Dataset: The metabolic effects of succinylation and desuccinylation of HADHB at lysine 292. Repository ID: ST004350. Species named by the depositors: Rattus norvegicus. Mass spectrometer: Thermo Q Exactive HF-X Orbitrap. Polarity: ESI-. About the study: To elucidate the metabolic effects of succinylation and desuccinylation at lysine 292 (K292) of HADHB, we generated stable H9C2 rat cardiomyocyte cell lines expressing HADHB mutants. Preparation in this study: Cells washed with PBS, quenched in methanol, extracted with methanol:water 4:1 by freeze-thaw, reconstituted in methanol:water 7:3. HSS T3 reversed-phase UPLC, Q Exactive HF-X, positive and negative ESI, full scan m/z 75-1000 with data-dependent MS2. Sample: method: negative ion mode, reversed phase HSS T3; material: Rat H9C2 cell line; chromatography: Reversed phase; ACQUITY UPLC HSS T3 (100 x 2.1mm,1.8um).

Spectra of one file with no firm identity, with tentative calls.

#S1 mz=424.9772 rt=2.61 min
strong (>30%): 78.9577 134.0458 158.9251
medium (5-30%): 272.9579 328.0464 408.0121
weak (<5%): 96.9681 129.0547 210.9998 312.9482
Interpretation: Likely Uridine 5'-diphosphate, O=c1ccn(C2OC(COP(=O)(O)OP(=O)(O)O)C(O)C2O)c(=O)[nH]1 (C9H14N2O12P2, [M+Na-2H]-). Class: Pyrimidine nucleotides. This ion alone may not settle the call. Estimated probability 0.76.
Annotated peaks: 78.9577 O3P- metaphosphate; 96.9681 H2O4P- dihydrogen phosphate; 134.0458 C4H8NO4-

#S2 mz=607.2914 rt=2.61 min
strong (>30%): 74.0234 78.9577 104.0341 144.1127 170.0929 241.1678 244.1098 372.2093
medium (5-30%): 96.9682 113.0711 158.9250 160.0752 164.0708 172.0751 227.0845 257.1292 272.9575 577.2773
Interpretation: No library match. Formula: undetermined. Mass differences fit CH2O to 577.2773. Fragments with one fitting formula: 144.1127 C6H14N3O-, 113.0711 C5H9N2O-, 104.0341 C3H6NO3-.

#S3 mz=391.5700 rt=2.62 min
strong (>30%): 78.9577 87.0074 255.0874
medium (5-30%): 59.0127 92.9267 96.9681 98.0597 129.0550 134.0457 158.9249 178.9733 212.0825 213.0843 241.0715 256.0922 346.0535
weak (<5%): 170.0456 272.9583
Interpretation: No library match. Formula: undetermined. Fragments with one fitting formula: 129.0550 C6H9O3-, 87.0074 C3H3O3-, 59.0127 C2H3O2-.
